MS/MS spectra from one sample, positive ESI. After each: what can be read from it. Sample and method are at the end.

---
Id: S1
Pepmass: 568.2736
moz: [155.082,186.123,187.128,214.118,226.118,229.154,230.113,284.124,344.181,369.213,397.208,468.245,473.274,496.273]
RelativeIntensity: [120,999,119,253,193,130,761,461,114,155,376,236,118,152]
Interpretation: Small ions: 155.082 C7H11N2O2+. No confident formula. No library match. Eluted at 300 s.

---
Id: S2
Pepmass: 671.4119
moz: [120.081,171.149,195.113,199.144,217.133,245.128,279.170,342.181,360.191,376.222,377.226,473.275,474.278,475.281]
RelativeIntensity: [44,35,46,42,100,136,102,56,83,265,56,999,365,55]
annotation: ["C8H10N+",null,"C10H15N2O2+","C10H19N2O2+","C13H17N2O+","C14H17N2O2+",null,"C19H24N3O3+",null,null,null,"C25H37N4O5+",null,null]
Interpretation: [M+H]+ of C35H54N6O7; a weak lead is CC(C)CC(NC(=O)C(Cc1ccccc1)NC(=O)C1CCCN1C(=O)C1CCCN1C(=O)C(NC(=O)C(N)C(C)C)C(C)C)C(=O)O or something close to it. Likely class: Polypeptides. Estimated probability 0.58. Eluted at 304 s.
Ranked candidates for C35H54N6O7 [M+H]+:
0.58 CC(C)CC(NC(=O)C(Cc1ccccc1)NC(=O)C1CCCN1C(=O)C1CCCN1C(=O)C(NC(=O)C(N)C(C)C)C(C)C)C(=O)O
0.05 CCC(C)C(NC(=O)C(Cc1ccccc1)NC(=O)C1CCCN1C(=O)C1CCCN1C(=O)C(NC(=O)C(N)C(C)C)C(C)C)C(=O)O (in silico)
0.37 not listed

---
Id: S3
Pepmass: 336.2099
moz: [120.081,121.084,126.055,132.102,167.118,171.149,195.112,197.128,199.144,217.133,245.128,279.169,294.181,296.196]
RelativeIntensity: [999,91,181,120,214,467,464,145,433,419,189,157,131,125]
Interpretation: Small ions: 132.102 C6H14NO2+, 126.055 C6H8NO2+, 120.081 C8H10N+. No confident formula. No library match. Eluted at 305 s.

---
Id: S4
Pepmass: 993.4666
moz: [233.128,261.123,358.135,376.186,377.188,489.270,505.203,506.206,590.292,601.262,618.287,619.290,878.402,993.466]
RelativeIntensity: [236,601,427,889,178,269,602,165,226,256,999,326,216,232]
annotation: [null,"C12H15N5O2+•",null,"C15H22N9O3+",null,null,null,null,null,null,null,null,null,"precursor"]
Interpretation: C47H65N10O14+; most likely C47H64N10O14 as [M+H]+. No structure assigned. Estimated probability 0.82. Eluted at 307 s.

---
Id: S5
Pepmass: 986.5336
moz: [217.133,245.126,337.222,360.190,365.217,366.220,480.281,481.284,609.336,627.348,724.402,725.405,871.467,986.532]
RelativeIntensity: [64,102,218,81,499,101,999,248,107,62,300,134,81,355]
annotation: [null,"C10H13N8+","C16H33O7+",null,"C17H33O8+",null,null,null,null,null,null,null,null,"precursor"]
Interpretation: [M+H]+ of C51H71N9O11; a weak lead is CCC(C)C(NC(=O)C1CCCN1C(=O)CNC(=O)C1CCCN1C(=O)C(Cc1ccccc1)NC(=O)C1CCCN1C(=O)C(Cc1ccc(O)cc1)NC(=O)C(N)C(C)C)C(=O)N1CCCC1C(=O)O or something close to it. Likely class: Carboxylic acids and derivatives. Estimated probability 0.53. Eluted at 308 s.
Ranked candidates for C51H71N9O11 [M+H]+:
0.53 CCC(C)C(NC(=O)C1CCCN1C(=O)CNC(=O)C1CCCN1C(=O)C(Cc1ccccc1)NC(=O)C1CCCN1C(=O)C(Cc1ccc(O)cc1)NC(=O)C(N)C(C)C)C(=O)N1CCCC1C(=O)O
0.03 CC(C)CC(NC(=O)C1CCCN1C(=O)CNC(=O)C1CCCN1C(=O)C(Cc1ccccc1)NC(=O)C1CCCN1C(=O)C(Cc1ccc(O)cc1)NC(=O)C(N)C(C)C)C(=O)N1CCCC1C(=O)O (in silico)
0.44 not listed

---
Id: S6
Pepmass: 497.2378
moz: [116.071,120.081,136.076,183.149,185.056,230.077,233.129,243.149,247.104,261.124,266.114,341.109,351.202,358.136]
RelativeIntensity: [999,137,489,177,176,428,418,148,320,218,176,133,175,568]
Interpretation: Small ions: 120.081 C8H10N+, 116.071 C5H10NO2+. No confident formula. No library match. Eluted at 310 s.

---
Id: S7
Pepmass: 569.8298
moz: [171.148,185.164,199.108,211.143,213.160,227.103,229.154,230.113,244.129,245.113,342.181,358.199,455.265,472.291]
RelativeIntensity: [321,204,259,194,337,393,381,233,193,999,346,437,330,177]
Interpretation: No confident formula. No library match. Eluted at 311 s.

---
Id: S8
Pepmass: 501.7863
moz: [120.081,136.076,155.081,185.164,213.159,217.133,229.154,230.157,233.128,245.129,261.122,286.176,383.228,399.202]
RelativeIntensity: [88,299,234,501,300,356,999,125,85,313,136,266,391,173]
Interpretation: Small ions: 155.081 C7H11N2O2+, 120.081 C8H10N+. No confident formula. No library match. Eluted at 312 s.

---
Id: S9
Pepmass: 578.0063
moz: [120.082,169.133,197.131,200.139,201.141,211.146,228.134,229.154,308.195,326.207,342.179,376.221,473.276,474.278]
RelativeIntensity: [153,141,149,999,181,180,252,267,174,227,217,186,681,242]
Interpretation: No confident formula. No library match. Eluted at 332 s.

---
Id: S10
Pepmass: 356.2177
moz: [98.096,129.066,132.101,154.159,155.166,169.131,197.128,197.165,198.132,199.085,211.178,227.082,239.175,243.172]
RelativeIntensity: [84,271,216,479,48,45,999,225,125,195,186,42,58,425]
annotation: ["C6H12N+","C5H9N2O2+",null,"C10H20N+",null,null,"C10H17N2O2+","C11H21N2O+",null,null,null,null,"C13H23N2O2+","C12H23N2O3+"]
Interpretation: Best ion formula, uncertain: C17H30N3O5+. Estimated probability 0.66. Eluted at 334 s.

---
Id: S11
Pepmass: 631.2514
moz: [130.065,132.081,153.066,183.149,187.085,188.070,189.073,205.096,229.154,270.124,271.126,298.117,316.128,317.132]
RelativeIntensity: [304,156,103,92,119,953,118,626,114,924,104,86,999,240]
annotation: ["C9H8N+","C9H10N+","C7H9N2O2+","C10H19N2O+",null,"C11H10NO2+",null,"C9H11N5O+•",null,"C15H16N3O2+",null,null,null,null]
Interpretation: Best ion formula, uncertain: C32H35N6O8+. Estimated probability 0.83. Eluted at 339 s.

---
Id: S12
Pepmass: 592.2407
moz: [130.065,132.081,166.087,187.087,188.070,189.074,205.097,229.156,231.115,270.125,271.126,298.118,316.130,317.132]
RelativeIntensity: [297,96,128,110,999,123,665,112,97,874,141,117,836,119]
annotation: ["C9H8N+","C9H10N+","C9H12NO2+","C11H11N2O+","C11H10NO2+",null,"C11H13N2O2+","C11H21N2O3+",null,"C15H16N3O2+",null,"C16H16N3O3+","C16H18N3O4+",null]
Interpretation: Best ion formula, uncertain: C30H34N5O8+. Estimated probability 0.57. Eluted at 339 s.
Ranked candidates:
0.06 O=C(O)CCC(NC(=O)C(Cc1c[nH]c2ccccc12)NC(=O)C1CCC(=O)N1)C(=O)NC(Cc1ccccc1)C(=O)O as [M+H]+ (in silico)
0.04 NC(CCC(=O)O)C(=O)NC(Cc1c[nH]c2ccccc12)C(=O)NC(CCC(=O)O)C(=O)NC(Cc1ccccc1)C(=O)O as [M+H-H2O]+ (in silico)
0.90 not listed

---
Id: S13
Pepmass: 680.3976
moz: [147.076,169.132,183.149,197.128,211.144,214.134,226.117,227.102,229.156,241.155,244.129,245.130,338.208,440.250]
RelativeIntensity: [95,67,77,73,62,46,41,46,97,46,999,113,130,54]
annotation: ["C5H11N2O3+",null,null,null,null,"C13H16N3+",null,"C10H15N2O4+",null,"C12H21N2O3+","C10H18N3O4+",null,"C17H28N3O4+","C20H34N5O6+"]
Interpretation: C32H54N7O9+; most likely C32H53N7O9 as [M+H]+. No structure assigned. Estimated probability 0.80. Eluted at 344 s.

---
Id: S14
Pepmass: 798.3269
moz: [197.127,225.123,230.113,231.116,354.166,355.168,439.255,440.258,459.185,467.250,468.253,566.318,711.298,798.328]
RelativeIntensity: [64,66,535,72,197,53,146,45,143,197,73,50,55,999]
annotation: [null,"C11H17N2O3+",null,null,null,null,null,null,null,null,null,null,null,"precursor"]
Interpretation: C35H49N7NaO13+; most likely C35H49N7O13 as [M+Na]+. No structure assigned. Likely class: Polypeptides. This ion alone may not settle the call. Estimated probability 0.89. Eluted at 347 s.

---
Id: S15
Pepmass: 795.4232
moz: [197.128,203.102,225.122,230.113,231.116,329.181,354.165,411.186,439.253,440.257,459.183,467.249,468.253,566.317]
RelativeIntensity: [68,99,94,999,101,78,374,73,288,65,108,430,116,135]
annotation: ["C10H17N2O2+",null,null,"C7H14N6O3+•",null,"C13H29O9+",null,null,null,null,"C17H27N6O9+",null,null,null]
Interpretation: C36H59N8O12+; most likely C36H58N8O12 as [M+H]+. No structure assigned. Estimated probability 0.79. Eluted at 347 s.
Ranked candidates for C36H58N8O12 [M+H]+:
0.08 CCC(C)C(NC(=O)C(CCC(=O)O)NC(=O)C(CC(C)C)NC(=O)C1CCC(=O)N1)C(=O)NC(C(=O)N1CCCC1C(=O)NC(CC(N)=O)C(=O)O)C(C)C (in silico)
0.03 CCC(C)C(NC(=O)C1CCC(=O)N1)C(=O)NC(CCC(=O)O)C(=O)NC(C(=O)NC(C(=O)N1CCCC1C(=O)NC(CC(N)=O)C(=O)O)C(C)C)C(C)CC (in silico)
0.89 not listed

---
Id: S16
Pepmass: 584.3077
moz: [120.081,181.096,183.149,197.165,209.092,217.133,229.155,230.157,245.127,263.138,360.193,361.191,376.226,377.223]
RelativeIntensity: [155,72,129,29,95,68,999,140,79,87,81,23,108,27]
annotation: ["C8H10N+",null,null,null,"C10H13N2O3+",null,"C11H21N2O3+",null,null,null,"C19H26N3O4+",null,null,null]
Interpretation: C30H42N5O7+; most likely C30H41N5O7 as [M+H]+. No structure assigned. Likely class: Polypeptides. Estimated probability 0.89. Eluted at 351 s.

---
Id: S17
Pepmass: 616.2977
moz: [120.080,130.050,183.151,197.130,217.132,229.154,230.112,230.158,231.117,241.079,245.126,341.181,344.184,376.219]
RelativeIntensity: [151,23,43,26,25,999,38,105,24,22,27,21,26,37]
annotation: [null,null,null,null,null,"C11H21N2O3+",null,null,null,null,null,null,null,null]
Interpretation: C30H42N5O9+; most likely C30H41N5O9 as [M+H]+. No structure assigned. Estimated probability 0.79. Eluted at 354 s.
Ranked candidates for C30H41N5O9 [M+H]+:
0.07 CCC(C)C(NC(=O)C1CCCN1C(=O)C(Cc1ccccc1)NC(=O)C(CCC(=O)O)NC(=O)C1CCC(=O)N1)C(=O)O (in silico)
0.04 CC(C)CC(NC(=O)C1CCCN1C(=O)C(Cc1ccccc1)NC(=O)C(CCC(=O)O)NC(=O)C1CCC(=O)N1)C(=O)O (in silico)
0.89 not listed

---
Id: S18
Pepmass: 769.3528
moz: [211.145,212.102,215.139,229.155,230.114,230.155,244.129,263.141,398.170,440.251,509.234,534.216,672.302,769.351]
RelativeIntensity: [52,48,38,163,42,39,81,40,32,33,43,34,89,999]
annotation: ["C11H19N2O2+",null,"C10H19N2O3+","C11H21N2O3+","C9H16N3O4+",null,null,"C17H20NaO+",null,"C20H34N5O6+",null,null,null,"precursor"]
Interpretation: C39H50N6NaO9+; most likely C39H50N6O9 as [M+Na]+. No structure assigned. This ion alone may not settle the call. Estimated probability 0.85. Eluted at 358 s.

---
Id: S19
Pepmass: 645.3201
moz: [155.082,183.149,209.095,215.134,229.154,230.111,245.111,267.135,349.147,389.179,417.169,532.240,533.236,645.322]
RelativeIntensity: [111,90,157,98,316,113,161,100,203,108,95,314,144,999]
annotation: ["C7H11N2O2+",null,"C13H11N3+•",null,null,null,"C8H18N2NaO5+",null,null,null,null,null,null,"precursor"]
Interpretation: Best ion formula, uncertain: C29H46N6NaO9+. A better scan would help confirm this. Estimated probability 0.87. Eluted at 358 s.

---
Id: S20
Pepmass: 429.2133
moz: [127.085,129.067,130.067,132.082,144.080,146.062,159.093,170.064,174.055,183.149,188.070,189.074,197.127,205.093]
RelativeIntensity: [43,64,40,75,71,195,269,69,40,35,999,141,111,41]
annotation: [null,"C5H9N2O2+",null,null,"C10H10N+",null,"C10H11N2+",null,"C10H8NO2+",null,"C9H8N4O+•",null,null,"C6H13N4O4+"]
Interpretation: C22H29N4O5+; most likely C22H28N4O5 as [M+H]+. No structure assigned. Estimated probability 0.83. Eluted at 360 s.

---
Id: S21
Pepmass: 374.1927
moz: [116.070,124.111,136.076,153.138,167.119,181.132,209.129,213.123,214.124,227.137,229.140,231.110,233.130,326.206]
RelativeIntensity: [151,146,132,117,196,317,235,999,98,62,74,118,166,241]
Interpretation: Small ions: 136.076 C8H10NO+, 116.070 C5H10NO2+. No confident formula. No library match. Eluted at 361 s.

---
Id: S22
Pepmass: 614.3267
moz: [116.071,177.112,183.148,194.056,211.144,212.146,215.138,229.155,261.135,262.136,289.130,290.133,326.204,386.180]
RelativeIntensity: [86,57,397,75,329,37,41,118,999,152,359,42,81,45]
annotation: ["C5H10NO2+",null,null,"C8H8N3O3+",null,null,null,"C11H21N2O3+",null,null,null,null,"C11H28N5O6+",null]
Interpretation: Best ion formula, uncertain: C30H44N7O7+. Estimated probability 0.57. Eluted at 369 s.

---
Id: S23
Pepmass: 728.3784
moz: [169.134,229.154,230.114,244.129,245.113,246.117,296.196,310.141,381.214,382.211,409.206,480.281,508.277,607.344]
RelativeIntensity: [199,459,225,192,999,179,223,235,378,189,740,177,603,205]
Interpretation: Small ions: 169.134 C9H17N2O+. No confident formula. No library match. Eluted at 373 s.

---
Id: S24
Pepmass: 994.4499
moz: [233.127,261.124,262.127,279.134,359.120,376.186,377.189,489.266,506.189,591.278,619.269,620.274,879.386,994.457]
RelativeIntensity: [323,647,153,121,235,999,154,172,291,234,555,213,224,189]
annotation: [null,"C14H17N2O3+",null,"C14H19N2O4+",null,null,null,null,null,null,null,null,null,"precursor"]
Interpretation: Best ion formula, uncertain: C47H64N9O15+. Estimated probability 0.61. Eluted at 374 s.

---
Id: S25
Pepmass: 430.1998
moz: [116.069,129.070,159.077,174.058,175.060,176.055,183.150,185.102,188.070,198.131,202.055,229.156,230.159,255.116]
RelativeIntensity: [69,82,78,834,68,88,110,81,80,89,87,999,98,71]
annotation: [null,"C10H9+","C6H11N2O3+","C7H12NO2S+",null,"C6H10NO5+","C10H19N2O+",null,null,"C11H20NS+","C8H12NO3S+","C11H21N2O3+",null,null]
Interpretation: Best ion formula, uncertain: C19H32N3O6S+. Likely class: Carboxylic acids and derivatives. A better scan would help confirm this. Estimated probability 0.71. Eluted at 375 s.

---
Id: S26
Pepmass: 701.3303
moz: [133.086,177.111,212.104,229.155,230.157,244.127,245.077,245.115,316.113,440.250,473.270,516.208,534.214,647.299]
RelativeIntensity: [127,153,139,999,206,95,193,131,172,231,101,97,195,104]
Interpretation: Precursor loses 3 H2O to 647.299. Small ions: 133.086 C6H13O3+. No confident formula. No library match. Eluted at 378 s.

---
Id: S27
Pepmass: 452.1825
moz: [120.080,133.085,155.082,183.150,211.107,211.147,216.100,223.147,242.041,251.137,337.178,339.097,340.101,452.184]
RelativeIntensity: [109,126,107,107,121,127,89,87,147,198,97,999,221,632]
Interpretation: Ion formula C19H31N3NaO6S+; adduct and structure open. A better scan would help confirm this. Eluted at 379 s.

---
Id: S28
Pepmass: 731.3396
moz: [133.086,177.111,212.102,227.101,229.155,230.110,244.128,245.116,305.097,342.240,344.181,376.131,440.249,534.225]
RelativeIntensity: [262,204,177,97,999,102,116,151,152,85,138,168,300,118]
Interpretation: Small ions: 133.086 C6H13O3+. No confident formula. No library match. Eluted at 379 s.

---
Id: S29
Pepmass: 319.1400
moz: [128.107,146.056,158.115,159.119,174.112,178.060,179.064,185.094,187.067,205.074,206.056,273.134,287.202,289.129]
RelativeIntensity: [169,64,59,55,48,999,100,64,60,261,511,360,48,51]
annotation: ["C7H14NO+","C4H8N3O3+",null,null,null,null,null,null,null,"C11H11NO3+•","C9H8N3O3+","C14H17N4O2+",null,"C14H17N4O3+"]
Interpretation: C15H19N4O4+; most likely C15H18N4O4 as [M+H]+. No structure assigned. Likely class: Carboxylic acids and derivatives. Estimated probability 0.95. Eluted at 379 s.

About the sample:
Organism or sample type: Staphylococcus aureus
Acquired on: maXis
Medium: BHI with XAD16
Treatment: monoculture
Material: culture XAD16 extract
Extract: methanol-water (4:1)
Setting: anaerobic
Method: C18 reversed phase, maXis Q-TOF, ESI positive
Strain: JE2
Project: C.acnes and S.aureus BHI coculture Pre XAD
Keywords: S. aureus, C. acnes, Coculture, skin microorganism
